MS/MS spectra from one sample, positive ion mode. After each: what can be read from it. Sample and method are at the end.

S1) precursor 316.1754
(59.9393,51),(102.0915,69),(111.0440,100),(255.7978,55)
Best ion formula, uncertain: C15H26NO6+. The spectrum may be mixed. Observed at 1680 s. CE 30.
Peak formulas, by exact mass: m/z 102.0915 C5H12NO+ | m/z 111.0440 C6H7O2+

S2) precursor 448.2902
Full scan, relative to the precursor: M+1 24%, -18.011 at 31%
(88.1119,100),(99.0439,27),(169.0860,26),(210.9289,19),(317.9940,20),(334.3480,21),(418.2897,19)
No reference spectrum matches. Tentative formulas, best first: C22H42NO8+ 0.57. Under C22H42NO8+: peaks explained: 169.0860 C9H13O3+, 99.0439 C5H7O2+. Observed at 1681 s. CE 30.

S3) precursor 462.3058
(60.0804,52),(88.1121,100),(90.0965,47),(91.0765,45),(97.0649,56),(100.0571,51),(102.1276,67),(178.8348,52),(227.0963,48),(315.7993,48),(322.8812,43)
Best ion formula, uncertain: C23H44NO8+. This ion alone may not settle the call. The spectrum may be mixed. Observed at 1682 s. CE 30.

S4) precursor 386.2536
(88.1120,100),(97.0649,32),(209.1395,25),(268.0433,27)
Best ion formula, uncertain: C20H36NO6+. This scan alone may not settle the call. The spectrum may be mixed. Observed at 1682 s. CE 30.
Peak formulas, by exact mass: m/z 97.0649 C6H9O+

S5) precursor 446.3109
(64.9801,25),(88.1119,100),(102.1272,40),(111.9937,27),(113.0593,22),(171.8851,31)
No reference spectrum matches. No formula scored well. Small ions: 113.0593 C6H9O2+, 102.1272 C6H16N+, 88.1119 C5H14N+. The spectrum may be mixed. Observed at 1682 s. CE 30.

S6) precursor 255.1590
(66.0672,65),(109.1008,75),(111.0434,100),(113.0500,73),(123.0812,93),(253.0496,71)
Best ion formula, uncertain: C14H23O4+. This scan alone may not settle the call. The spectrum may be mixed. Observed at 1682 s. CE 30.
Peak formulas, by exact mass: m/z 109.1008 C8H13+ | m/z 111.0434 C6H7O2+ | m/z 123.0812 C8H11O+

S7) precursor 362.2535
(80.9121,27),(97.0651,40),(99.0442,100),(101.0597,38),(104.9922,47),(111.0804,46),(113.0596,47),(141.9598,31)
Best ion formula, uncertain: C18H36NO6+. The spectrum may be mixed. Observed at 1682 s. CE 30.
Peak formulas, by exact mass: m/z 97.0651 C6H9O+ | m/z 99.0442 C5H7O2+ | m/z 101.0597 C5H9O2+ | m/z 111.0804 C7H11O+ | m/z 113.0596 C6H9O2+

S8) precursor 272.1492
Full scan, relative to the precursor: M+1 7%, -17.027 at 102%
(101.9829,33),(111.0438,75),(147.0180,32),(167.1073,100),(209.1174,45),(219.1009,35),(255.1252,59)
Ion formula C13H22NO5+; adduct and structure open. This scan alone may not settle the call. Observed at 1682 s. CE 30.
Peak formulas, by exact mass: m/z 111.0438 C6H7O2+ | m/z 167.1073 C10H15O2+ | m/z 209.1174 C12H17O3+ (loss of CH5NO2) | m/z 219.1009 C13H15O3+ (loss of 2 H2O + NH3)

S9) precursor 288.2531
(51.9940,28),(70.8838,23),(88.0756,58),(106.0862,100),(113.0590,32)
C16H34NO3+; most likely C16H33NO3 as [M+H]+. No structure assigned. The spectrum may be mixed. Observed at 1682 s. CE 30.
Structure candidates for C16H33NO3 [M+H]+, most likely first: Lauryl diethanolamide, CCCCCCCCCCCC(=O)N(CCO)CCO 0.32 | other 0.68
Peak formulas, by exact mass: m/z 51.9940 C3O+• | m/z 88.0756 C4H10NO+ | m/z 106.0862 C4H12NO2+ | m/z 113.0590 C6H9O2+

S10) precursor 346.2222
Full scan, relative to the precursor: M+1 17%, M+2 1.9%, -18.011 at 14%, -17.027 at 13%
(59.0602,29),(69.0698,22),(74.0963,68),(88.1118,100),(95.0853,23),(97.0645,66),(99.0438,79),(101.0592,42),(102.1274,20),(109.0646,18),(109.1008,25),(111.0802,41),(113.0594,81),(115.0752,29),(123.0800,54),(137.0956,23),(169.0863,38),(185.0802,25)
Best ion formula, uncertain: C17H32NO6+. This scan alone may not settle the call. Observed at 1683 s. CE 30.
Peak formulas, by exact mass: m/z 69.0698 C5H9+ | m/z 74.0963 C4H12N+ | m/z 88.1118 C5H14N+ | m/z 95.0853 C7H11+ | m/z 97.0645 C6H9O+ | m/z 99.0438 C5H7O2+ | m/z 101.0592 C5H9O2+ | m/z 102.1274 C6H16N+ | m/z 109.0646 C7H9O+ | m/z 109.1008 C8H13+ | m/z 111.0802 C7H11O+ | m/z 113.0594 C6H9O2+ | m/z 115.0752 C6H11O2+ | m/z 123.0800 C8H11O+ | m/z 137.0956 C9H13O+ | m/z 169.0863 C9H13O3+ | m/z 185.0802 C9H13O4+

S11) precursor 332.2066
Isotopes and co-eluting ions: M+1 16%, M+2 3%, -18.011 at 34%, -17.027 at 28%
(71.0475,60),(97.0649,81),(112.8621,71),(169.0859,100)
Best ion formula, uncertain: C16H30NO6+. This scan alone may not settle the call. Observed at 1683 s. CE 30.
Structure candidates for C16H26O6 [M+NH4]+, most likely first: methyl 6-(6-prop-2-enoyloxyhexanoyloxy)hexanoate, C=CC(=O)OCCCCCC(=O)OCCCCCC(=O)OC 0.07 | 2-(2-methylbutanoyloxy)ethyl 6-prop-2-enoyloxyhexanoate, C=CC(=O)OCCCCCC(=O)OCCOC(=O)C(C)CC 0.03 | other 0.90
Peak formulas, by exact mass: m/z 97.0649 C6H9O+ | m/z 169.0859 C9H13O3+

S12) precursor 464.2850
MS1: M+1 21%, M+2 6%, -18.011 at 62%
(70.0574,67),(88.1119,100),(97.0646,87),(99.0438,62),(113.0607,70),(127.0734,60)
Best ion formula, uncertain: C22H42NO9+. This scan alone may not settle the call. Observed at 1683 s. CE 30.
Peak formulas, by exact mass: m/z 97.0646 C6H9O+ | m/z 99.0438 C5H7O2+

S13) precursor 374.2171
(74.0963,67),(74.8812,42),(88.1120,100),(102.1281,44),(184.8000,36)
Best ion formula, uncertain: C18H32NO7+. The spectrum may be mixed. Observed at 1683 s. CE 30.
Peak formulas, by exact mass: m/z 74.0963 C4H12N+ | m/z 88.1120 C5H14N+ | m/z 102.1281 C6H16N+

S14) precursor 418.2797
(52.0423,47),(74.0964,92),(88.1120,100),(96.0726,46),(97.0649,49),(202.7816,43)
Best ion formula, uncertain: C21H40NO7+. The spectrum may be mixed. Observed at 1683 s. CE 30.
Peak formulas, by exact mass: m/z 74.0964 C4H12N+ | m/z 88.1120 C5H14N+ | m/z 97.0649 C6H9O+

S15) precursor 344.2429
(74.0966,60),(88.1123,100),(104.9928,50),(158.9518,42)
Best ion formula, uncertain: C18H34NO5+. The spectrum may be mixed. Observed at 1684 s. CE 30.
Peak formulas, by exact mass: m/z 74.0966 C4H12N+ | m/z 88.1123 C5H14N+

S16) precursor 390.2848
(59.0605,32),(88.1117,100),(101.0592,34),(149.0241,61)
Best ion formula, uncertain: C20H40NO6+. This ion alone may not settle the call. The spectrum may be mixed. Observed at 1684 s. CE 30.
Peak formulas, by exact mass: m/z 88.1117 C5H14N+ | m/z 101.0592 C5H9O2+

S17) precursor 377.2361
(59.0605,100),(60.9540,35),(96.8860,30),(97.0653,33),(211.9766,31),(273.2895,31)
Best ion formula, uncertain: C18H34NO7+. What was isolated is the M+1 isotope of that ion. The spectrum may be mixed. Observed at 1684 s. CE 30.

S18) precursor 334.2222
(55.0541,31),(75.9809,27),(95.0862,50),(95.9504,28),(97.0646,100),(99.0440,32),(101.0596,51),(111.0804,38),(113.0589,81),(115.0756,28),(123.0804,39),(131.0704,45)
C16H32NO6+; most likely C16H28O6 as [M+NH4]+. No structure assigned. The spectrum may be mixed. Observed at 1684 s. CE 30.
Peak formulas, by exact mass: m/z 55.0541 C4H7+ | m/z 95.0862 C7H11+ | m/z 97.0646 C6H9O+ | m/z 99.0440 C5H7O2+ | m/z 101.0596 C5H9O2+ | m/z 111.0804 C7H11O+ | m/z 113.0589 C6H9O2+ | m/z 115.0756 C6H11O2+ | m/z 123.0804 C8H11O+ | m/z 131.0704 C6H11O3+

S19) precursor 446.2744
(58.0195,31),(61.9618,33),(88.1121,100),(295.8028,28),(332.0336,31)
Best ion formula, uncertain: C22H40NO8+. This ion alone may not settle the call. Much of the strong signal is not assigned to this ion. The spectrum may be mixed. Observed at 1685 s. CE 30.

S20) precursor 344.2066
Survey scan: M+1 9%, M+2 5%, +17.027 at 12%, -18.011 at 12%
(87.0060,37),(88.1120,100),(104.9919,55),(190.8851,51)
Best ion formula, uncertain: C17H30NO6+. This scan alone may not settle the call. Much of the strong signal is not assigned to this ion. Observed at 1685 s. CE 30.

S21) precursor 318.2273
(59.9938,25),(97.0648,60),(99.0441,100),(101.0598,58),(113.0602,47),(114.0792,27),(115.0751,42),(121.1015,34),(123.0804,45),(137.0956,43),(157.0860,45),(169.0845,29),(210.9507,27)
Best ion formula, uncertain: C16H32NO5+. The spectrum may be mixed. Observed at 1685 s. CE 30.
Peak formulas, by exact mass: m/z 97.0648 C6H9O+ | m/z 99.0441 C5H7O2+ | m/z 101.0598 C5H9O2+ | m/z 113.0602 C6H9O2+ | m/z 115.0751 C6H11O2+ | m/z 121.1015 C9H13+ | m/z 123.0804 C8H11O+ | m/z 137.0956 C9H13O+ | m/z 157.0860 C8H13O3+

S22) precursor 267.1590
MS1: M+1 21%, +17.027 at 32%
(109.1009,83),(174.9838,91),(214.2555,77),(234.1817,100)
Ion formula C15H23O4+; adduct and structure open. This scan alone may not settle the call. Much of the strong signal is not assigned to this ion. Observed at 1685 s. CE 30.

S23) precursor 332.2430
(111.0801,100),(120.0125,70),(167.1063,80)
Best ion formula, uncertain: C17H34NO5+. This scan alone may not settle the call. The spectrum may be mixed. Observed at 1685 s. CE 30.
Peak formulas, by exact mass: m/z 111.0801 C7H11O+ | m/z 167.1063 C10H15O2+

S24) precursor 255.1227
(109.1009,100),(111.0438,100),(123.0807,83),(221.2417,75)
Best ion formula, uncertain: C13H19O5+. The spectrum may be mixed. Observed at 1685 s. CE 30.
Peak formulas, by exact mass: m/z 109.1009 C8H13+ | m/z 111.0438 C6H7O2+ | m/z 123.0807 C8H11O+

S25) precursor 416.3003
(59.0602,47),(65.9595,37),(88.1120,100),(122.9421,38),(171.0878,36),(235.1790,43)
Best ion formula, uncertain: C22H42NO6+. This scan alone may not settle the call. The spectrum may be mixed. Observed at 1685 s. CE 30.

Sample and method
Sample origin: Caenorhabditis elegans
Acquired on: Thermo Orbitrap ID-X Tribrid
Method: positive mode lipidomics, C18
Genotype: wild type
Material: whole worms (day 1 adults)
Medium: NGM plates with OP50, 51 mM NaCl
Time: day 1 adult
Sample: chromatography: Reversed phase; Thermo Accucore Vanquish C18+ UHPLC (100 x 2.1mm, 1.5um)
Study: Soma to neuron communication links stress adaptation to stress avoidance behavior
